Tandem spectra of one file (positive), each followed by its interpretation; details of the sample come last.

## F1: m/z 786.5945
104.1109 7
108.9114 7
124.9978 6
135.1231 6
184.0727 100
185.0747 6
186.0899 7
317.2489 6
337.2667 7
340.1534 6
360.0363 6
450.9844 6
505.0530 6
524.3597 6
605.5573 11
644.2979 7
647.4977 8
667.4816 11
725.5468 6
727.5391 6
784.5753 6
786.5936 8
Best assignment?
Ion formula probably C44H85NO8P+. (p = 0.57). Retention time: 1.6 min.
Fragment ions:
  184.0727 C5H15NO4P+
  317.2489 C21H33O2+
  647.4977 C36H72O7P+
  725.5468 C42H78O7P+ loss of C2H7NO
  786.5936 precursor

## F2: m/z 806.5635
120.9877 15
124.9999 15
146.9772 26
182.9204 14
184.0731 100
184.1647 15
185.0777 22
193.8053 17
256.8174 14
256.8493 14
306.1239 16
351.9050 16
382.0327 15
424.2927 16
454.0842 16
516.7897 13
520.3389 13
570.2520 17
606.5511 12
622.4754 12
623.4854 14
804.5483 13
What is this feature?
Ion formula probably C46H81NO8P+. This scan alone may not settle the call. Retention time: 1.7 min.

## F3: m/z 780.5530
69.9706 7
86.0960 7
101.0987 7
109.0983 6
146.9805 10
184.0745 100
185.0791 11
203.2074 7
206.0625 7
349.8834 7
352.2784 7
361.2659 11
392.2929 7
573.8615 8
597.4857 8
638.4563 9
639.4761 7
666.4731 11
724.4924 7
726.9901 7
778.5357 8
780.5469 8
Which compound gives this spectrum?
[M+H]+ of C44H78NO8P; a weak lead is PE-NMe(20:4(8Z,11Z,14Z,17Z)/18:1(11Z)), CCC=CCC=CCC=CCC=CCCCCCCC(=O)OCC(COP(=O)(O)OCCNC)OC(=O)CCCCCCCCCC=CCCCCCC or something close to it. (p = 0.51). Retention time: 2.1 min.
Fragment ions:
  86.0960 C5H12N+
  638.4563 C36H65NO6P+
  639.4761 C37H68O6P+
  724.4924 C40H71NO8P+ loss of C4H8
  780.5469 precursor

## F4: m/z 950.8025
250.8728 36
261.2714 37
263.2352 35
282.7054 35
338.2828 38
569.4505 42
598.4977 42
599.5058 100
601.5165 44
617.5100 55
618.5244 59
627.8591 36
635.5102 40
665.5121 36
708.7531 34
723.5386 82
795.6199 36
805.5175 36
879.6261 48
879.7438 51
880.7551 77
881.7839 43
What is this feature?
Ion formula probably C57H108NO9+. (p = 0.74). Retention time: 2.5 min.
Fragment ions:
  263.2352 C18H31O+
  338.2828 C24H36N+
  601.5165 C39H69O4+
  617.5100 C39H69O5+
  618.5244 C39H70O5+•
  635.5102 C35H71O9+
  708.7531 C51H96+•
  723.5386 C42H75O9+
  795.6199 C46H85NO9+•
  879.7438 C57H99O6+ loss of H9NO3
  880.7551 C53H102NO8+ loss of C4H6O
  881.7839 C54H105O8+ loss of C3H3NO

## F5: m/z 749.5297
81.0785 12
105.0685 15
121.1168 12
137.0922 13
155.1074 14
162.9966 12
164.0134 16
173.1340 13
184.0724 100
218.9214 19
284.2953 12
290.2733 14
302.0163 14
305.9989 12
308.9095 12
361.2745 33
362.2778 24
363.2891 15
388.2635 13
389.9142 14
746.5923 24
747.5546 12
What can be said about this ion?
Unassigned. Retention time: 3.0 min.

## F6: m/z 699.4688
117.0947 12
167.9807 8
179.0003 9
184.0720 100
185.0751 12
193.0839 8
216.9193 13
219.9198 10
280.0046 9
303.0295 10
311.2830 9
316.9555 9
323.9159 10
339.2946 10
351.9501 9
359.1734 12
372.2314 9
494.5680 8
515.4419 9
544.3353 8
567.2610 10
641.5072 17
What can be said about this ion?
Ion formula probably C37H68N2O8P+. Retention time: 3.8 min.
Fragment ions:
  184.0720 C5H15NO4P+
  515.4419 C29H59N2O5+

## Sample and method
Instrument: maXis
Run type: blank
Method: C18 reversed-phase, positive ESI, maXis qTOF
Project: Cross Sectional CF Sputum Samples
